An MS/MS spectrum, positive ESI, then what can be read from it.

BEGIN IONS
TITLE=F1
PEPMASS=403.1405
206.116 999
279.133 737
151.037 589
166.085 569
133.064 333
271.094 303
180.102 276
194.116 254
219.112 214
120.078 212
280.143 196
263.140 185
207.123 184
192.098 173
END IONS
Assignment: Candidate ion formulas, none certain: C19H20FN4O5+ 0.10. It comes off at 4.6 min.

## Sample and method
Organisms in the study include: Homo sapiens, Rattus norvegicus
Mass spectrometer: maXis
Preparation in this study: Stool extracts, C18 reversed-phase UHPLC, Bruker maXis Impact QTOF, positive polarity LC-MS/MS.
Material: stool
Method: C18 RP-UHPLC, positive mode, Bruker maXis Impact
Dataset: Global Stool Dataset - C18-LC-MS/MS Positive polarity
Tags: Stool
